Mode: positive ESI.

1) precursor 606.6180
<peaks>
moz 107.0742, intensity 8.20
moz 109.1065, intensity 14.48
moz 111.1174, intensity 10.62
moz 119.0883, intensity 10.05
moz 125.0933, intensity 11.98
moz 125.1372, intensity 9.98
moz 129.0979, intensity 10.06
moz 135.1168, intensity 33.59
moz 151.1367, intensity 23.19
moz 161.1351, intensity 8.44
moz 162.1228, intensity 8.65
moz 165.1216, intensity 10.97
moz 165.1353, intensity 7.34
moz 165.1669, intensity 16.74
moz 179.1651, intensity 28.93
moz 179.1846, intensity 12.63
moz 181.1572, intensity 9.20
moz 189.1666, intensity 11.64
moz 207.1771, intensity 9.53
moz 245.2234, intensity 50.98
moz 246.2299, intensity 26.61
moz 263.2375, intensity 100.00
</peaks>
Best ion formula, uncertain: C40H80NO2+. It comes off at 8.4 min. Energy setting: 20.

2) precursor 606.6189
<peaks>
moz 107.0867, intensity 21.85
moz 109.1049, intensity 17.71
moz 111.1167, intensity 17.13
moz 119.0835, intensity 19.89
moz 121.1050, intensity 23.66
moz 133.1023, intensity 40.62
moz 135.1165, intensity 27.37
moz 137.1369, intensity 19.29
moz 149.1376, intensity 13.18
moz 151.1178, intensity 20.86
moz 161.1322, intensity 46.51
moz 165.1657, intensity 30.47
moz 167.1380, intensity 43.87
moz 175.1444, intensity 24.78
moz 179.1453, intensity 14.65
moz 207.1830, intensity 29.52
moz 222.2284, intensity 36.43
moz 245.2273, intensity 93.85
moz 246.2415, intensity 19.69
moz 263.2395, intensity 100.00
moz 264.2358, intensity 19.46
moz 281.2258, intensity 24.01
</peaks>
Likely formula C40H76O2 ([M+NH4]+, ion C40H80NO2+). It comes off at 8.4 min. Energy setting: 20.

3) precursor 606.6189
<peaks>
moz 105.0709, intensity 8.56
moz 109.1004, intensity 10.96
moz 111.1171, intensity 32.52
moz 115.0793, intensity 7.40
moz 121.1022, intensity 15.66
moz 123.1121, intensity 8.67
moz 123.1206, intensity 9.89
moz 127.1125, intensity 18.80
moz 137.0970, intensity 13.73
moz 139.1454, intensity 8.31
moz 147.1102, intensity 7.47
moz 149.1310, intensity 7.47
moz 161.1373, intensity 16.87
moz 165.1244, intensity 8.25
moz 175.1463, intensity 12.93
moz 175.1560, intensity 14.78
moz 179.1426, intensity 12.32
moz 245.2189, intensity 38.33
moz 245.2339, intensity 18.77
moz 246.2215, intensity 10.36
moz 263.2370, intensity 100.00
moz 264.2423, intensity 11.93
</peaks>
Best ion formula, uncertain: C40H80NO2+. A better scan would help confirm this. It comes off at 8.4 min. Energy setting: 20.
Structure candidates for C40H76O2 [M+NH4]+, most likely first: Behenyl linoleate, CCCCCC=CCC=CCCCCCCCC(=O)OCCCCCCCCCCCCCCCCCCCCCC (0.24) | [(Z)-octadec-9-enyl] (Z)-docos-13-enoate, CCCCCCCCC=CCCCCCCCCCCCC(=O)OCCCCCCCCC=CCCCCCCCC (0.05) | [(Z)-docos-13-enyl] (Z)-octadec-9-enoate, CCCCCCCCC=CCCCCCCCCCCCCOC(=O)CCCCCCCC=CCCCCCCCC (0.03) | something else (0.68)
Peaks: 109.1004 C8H13+ | 111.1171 C8H15+ | 127.1125 C8H15O+ | 137.0970 C9H13O+ | 179.1426 C12H19O+ | 263.2370 C18H31O+

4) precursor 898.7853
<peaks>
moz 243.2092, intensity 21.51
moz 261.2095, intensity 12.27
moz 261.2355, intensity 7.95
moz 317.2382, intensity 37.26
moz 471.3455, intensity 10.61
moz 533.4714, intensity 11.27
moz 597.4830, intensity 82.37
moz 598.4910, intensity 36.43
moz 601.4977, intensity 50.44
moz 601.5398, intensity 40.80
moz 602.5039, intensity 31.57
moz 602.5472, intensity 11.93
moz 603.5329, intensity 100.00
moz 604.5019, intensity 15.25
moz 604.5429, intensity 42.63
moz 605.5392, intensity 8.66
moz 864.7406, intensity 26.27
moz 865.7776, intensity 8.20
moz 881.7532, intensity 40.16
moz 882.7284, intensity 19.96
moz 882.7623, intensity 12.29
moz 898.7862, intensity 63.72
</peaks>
The ion is C57H104NO6+. A better scan would help confirm this. It comes off at 8.4 min. Energy setting: 20.

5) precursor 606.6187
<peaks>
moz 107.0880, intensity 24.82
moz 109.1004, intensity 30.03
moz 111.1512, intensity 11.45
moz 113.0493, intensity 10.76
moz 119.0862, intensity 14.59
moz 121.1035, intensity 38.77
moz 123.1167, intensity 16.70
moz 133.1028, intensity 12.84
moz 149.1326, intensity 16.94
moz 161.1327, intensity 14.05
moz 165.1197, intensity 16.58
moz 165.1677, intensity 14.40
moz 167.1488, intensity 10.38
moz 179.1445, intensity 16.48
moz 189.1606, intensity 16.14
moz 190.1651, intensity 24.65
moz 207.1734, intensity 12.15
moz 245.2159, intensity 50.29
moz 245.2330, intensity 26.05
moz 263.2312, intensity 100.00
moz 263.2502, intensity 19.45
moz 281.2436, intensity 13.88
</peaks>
Best ion formula, uncertain: C40H80NO2+. A better scan would help confirm this. Some main peaks are unassigned, so the spectrum may be mixed. It comes off at 8.4 min. Energy setting: 20.

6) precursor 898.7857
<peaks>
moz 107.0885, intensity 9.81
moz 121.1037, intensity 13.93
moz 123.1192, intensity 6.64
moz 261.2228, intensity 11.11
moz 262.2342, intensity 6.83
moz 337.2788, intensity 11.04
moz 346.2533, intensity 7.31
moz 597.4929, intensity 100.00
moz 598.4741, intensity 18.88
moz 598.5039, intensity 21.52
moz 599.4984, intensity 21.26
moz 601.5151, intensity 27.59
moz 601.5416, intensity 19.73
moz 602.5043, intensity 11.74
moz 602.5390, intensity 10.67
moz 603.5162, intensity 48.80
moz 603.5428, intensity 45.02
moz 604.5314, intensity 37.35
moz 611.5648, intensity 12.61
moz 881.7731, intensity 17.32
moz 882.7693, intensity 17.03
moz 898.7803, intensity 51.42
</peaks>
The ion is C57H104NO6+. A better scan would help confirm this. It comes off at 8.4 min. Energy setting: 20.

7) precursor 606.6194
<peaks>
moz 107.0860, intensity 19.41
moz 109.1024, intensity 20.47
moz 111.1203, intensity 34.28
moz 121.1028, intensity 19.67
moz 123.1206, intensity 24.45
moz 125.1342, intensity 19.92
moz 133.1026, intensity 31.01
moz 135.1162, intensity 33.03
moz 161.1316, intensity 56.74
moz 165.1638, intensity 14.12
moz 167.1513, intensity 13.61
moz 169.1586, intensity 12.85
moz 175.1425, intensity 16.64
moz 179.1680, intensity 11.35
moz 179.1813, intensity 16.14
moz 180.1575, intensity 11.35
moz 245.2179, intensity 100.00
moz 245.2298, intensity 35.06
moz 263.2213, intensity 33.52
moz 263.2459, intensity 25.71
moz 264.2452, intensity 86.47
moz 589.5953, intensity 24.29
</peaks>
Best ion formula, uncertain: C40H80NO2+. A better scan would help confirm this. Some main peaks are unassigned, so the spectrum may be mixed. It comes off at 8.4 min. Energy setting: 20.

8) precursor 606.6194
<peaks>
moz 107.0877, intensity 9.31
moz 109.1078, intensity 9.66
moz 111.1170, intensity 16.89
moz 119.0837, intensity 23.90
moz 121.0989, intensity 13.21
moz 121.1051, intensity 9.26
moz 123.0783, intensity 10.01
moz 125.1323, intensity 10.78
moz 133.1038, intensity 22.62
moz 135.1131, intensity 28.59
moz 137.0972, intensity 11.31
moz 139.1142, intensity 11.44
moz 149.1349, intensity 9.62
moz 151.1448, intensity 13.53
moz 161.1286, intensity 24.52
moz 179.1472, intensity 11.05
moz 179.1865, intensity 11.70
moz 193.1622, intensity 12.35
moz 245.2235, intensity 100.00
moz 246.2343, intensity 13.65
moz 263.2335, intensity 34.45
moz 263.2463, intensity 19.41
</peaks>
Best ion formula, uncertain: C40H80NO2+. A better scan would help confirm this. Some main peaks are unassigned, so the spectrum may be mixed. It comes off at 8.4 min. Energy setting: 20.

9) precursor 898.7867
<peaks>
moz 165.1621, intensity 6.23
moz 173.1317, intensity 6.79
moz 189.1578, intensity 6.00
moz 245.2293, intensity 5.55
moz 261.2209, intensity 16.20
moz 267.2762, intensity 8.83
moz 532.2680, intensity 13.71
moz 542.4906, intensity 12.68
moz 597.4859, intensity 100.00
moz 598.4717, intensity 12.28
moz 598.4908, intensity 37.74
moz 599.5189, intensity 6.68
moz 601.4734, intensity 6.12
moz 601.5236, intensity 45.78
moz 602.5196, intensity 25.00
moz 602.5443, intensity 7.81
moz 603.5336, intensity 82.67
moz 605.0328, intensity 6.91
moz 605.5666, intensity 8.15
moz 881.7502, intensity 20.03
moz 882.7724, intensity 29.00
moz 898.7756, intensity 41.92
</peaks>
The ion is C57H104NO6+. A better scan would help confirm this. It comes off at 8.4 min. Energy setting: 20.
Peaks: 173.1317 C13H17+ | 261.2209 C18H29O+ | 597.4859 C39H65O4+ | 603.5336 C39H71O4+ | 605.5666 C43H73O+ | 898.7756 precursor

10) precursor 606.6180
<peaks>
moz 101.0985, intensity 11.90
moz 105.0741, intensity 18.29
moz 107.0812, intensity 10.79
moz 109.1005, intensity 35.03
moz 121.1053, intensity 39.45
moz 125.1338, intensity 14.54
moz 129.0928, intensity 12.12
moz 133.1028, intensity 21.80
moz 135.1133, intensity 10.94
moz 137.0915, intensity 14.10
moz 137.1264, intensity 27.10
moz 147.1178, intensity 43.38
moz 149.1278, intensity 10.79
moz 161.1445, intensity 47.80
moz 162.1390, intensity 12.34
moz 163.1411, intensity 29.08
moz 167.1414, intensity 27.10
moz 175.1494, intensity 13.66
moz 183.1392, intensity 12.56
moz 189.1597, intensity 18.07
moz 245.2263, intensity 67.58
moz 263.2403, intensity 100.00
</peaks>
Best ion formula, uncertain: C40H80NO2+. A better scan would help confirm this. Some main peaks are unassigned, so the spectrum may be mixed. It comes off at 8.4 min. Energy setting: 20.

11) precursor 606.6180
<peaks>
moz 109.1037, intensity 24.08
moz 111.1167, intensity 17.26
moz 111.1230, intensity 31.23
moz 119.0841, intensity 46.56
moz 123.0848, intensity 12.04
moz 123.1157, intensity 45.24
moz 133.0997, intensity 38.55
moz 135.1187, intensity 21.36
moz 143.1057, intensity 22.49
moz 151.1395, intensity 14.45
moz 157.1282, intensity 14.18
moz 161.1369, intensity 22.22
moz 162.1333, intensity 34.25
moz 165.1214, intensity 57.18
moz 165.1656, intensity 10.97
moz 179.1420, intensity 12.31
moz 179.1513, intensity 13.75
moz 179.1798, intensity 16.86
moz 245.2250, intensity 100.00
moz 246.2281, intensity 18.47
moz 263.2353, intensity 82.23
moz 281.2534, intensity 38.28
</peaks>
Best ion formula, uncertain: C40H80NO2+. A better scan would help confirm this. Some main peaks are unassigned, so the spectrum may be mixed. It comes off at 8.4 min. Energy setting: 20.

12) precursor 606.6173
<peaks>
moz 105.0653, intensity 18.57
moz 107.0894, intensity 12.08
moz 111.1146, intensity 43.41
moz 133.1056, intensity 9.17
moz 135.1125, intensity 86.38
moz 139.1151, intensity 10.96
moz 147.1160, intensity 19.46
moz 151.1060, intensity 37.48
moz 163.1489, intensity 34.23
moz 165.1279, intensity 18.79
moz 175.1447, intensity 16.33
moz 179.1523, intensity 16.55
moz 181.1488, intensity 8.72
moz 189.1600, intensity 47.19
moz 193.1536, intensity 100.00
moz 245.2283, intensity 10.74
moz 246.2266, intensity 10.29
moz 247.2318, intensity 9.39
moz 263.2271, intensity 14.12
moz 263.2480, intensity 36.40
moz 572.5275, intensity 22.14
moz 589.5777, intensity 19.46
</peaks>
Best ion formula, uncertain: C40H80NO2+. A better scan would help confirm this. Some main peaks are unassigned, so the spectrum may be mixed. It comes off at 8.4 min. Energy setting: 20.

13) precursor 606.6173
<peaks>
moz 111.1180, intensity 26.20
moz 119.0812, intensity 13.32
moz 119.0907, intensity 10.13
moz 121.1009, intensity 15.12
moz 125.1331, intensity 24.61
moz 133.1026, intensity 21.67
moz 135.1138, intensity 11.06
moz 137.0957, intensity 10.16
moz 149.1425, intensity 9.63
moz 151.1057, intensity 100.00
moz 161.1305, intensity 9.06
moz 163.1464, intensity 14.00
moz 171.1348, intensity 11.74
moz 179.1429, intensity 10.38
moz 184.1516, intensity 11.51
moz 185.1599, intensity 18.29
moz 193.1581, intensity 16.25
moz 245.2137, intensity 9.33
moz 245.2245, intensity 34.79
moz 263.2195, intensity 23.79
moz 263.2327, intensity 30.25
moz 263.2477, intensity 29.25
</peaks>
Best ion formula, uncertain: C40H80NO2+. A better scan would help confirm this. Some main peaks are unassigned, so the spectrum may be mixed. It comes off at 8.4 min. Energy setting: 20.

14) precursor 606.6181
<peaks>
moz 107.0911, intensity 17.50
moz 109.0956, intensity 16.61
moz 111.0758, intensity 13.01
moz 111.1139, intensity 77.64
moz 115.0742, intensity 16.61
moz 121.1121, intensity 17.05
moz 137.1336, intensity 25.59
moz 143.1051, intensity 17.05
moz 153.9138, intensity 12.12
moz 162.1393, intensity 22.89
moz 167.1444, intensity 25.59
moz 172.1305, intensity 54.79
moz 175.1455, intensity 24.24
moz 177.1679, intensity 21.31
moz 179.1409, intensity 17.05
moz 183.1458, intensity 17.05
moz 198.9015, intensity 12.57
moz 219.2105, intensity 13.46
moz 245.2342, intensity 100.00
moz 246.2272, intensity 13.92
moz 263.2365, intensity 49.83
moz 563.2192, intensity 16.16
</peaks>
Best ion formula, uncertain: C40H80NO2+. A better scan would help confirm this. Some main peaks are unassigned, so the spectrum may be mixed. It comes off at 8.4 min. Energy setting: 20.

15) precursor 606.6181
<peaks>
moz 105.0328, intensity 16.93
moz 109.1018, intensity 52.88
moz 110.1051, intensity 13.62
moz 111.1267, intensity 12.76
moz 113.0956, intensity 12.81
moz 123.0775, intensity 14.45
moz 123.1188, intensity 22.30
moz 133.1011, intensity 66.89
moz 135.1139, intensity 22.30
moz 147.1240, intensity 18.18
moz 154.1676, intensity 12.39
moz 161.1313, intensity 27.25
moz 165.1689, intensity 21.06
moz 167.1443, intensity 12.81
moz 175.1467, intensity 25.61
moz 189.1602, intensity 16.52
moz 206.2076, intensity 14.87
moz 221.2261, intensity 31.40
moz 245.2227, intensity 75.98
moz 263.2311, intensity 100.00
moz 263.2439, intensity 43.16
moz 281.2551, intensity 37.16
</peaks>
Likely formula C40H76O2 ([M+NH4]+, ion C40H80NO2+). Some main peaks are unassigned, so the spectrum may be mixed. It comes off at 8.4 min. Energy setting: 20.

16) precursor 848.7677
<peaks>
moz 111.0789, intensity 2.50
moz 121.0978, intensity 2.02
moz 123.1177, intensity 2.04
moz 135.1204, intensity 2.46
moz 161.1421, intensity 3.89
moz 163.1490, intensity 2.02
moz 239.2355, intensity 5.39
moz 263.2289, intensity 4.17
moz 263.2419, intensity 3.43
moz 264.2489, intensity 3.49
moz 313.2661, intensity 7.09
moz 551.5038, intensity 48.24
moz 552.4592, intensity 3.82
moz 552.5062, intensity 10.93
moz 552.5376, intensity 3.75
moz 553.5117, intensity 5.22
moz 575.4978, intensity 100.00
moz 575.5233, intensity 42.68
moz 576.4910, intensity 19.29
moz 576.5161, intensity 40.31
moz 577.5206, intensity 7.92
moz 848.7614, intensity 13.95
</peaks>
The ion is C53H102NO6+. A better scan would help confirm this. It comes off at 8.4 min. Energy setting: 20.

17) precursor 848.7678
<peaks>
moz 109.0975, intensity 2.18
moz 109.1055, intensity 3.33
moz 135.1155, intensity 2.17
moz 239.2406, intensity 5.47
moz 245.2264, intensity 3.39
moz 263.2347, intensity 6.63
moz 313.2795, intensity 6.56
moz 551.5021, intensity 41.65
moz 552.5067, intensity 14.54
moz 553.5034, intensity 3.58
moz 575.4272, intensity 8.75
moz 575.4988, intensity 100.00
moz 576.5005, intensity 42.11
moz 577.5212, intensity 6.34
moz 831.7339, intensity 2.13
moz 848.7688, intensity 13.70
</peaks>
The ion is C53H102NO6+. A better scan would help confirm this. It comes off at 8.5 min. Energy setting: 20.

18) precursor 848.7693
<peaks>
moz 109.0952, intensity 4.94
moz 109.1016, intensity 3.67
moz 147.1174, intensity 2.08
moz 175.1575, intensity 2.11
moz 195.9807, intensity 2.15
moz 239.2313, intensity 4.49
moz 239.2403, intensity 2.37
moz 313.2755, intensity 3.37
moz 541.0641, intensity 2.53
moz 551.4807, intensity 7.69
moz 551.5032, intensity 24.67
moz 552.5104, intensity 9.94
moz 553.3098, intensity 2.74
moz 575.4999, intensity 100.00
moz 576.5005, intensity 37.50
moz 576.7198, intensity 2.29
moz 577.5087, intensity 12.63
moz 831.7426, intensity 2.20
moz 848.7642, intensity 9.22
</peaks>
The ion is C53H102NO6+. It comes off at 8.5 min. Energy setting: 20.

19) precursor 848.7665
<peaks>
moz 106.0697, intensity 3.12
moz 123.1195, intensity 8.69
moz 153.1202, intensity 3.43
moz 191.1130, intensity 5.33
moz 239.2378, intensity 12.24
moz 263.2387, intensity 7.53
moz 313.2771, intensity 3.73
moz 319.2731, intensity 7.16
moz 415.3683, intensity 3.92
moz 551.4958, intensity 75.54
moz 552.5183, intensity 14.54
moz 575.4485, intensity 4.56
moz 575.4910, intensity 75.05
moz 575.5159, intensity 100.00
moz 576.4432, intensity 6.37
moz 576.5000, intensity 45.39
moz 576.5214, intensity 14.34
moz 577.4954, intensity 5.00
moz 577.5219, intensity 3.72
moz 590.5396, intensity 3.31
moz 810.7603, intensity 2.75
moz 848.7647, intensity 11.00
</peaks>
The ion is C53H102NO6+. A better scan would help confirm this. It comes off at 8.5 min. Energy setting: 20.

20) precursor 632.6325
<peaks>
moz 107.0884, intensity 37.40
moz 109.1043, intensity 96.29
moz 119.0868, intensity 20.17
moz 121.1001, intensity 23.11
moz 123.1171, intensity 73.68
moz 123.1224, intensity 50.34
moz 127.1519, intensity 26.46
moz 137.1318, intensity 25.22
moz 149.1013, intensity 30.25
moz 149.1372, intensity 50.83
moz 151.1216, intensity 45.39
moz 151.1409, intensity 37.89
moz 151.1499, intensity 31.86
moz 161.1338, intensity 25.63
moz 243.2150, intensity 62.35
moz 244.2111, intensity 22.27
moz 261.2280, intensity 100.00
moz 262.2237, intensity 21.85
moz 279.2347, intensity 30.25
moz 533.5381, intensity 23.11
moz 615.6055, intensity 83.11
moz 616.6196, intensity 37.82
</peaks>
Best ion formula, uncertain: C42H82NO2+. Some main peaks are unassigned, so the spectrum may be mixed. It comes off at 8.5 min. Energy setting: 20.

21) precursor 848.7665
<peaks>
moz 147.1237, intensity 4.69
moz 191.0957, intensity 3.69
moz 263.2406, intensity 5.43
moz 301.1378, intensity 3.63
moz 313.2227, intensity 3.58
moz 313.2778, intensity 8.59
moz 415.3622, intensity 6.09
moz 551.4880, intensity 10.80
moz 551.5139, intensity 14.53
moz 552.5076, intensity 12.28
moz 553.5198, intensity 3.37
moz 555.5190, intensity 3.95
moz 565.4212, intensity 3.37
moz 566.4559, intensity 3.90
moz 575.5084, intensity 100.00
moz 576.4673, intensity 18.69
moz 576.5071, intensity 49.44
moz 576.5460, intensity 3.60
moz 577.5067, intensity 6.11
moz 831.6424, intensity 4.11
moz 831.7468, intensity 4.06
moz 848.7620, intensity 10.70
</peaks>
The ion is C53H102NO6+. A better scan would help confirm this. It comes off at 8.5 min. Energy setting: 20.

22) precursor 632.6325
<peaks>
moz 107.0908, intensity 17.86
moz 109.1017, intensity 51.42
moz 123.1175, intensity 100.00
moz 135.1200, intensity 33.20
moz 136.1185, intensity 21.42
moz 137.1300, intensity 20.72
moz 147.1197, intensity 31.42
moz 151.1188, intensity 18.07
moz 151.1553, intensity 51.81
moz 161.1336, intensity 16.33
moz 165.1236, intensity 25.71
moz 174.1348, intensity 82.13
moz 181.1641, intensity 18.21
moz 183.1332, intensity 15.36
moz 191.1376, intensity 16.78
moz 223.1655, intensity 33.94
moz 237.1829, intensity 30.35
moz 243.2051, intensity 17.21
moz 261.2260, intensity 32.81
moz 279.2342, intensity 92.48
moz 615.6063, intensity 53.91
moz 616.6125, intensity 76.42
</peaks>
Best ion formula, uncertain: C42H82NO2+. It comes off at 8.5 min. Energy setting: 20.

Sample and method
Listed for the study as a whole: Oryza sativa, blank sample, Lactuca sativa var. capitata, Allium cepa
Instrument: Waters Xevo G2 Q-Tof
Sample metadata: tissue: leaf, stem; organism: Lactuca sativa var. capitata
Dataset: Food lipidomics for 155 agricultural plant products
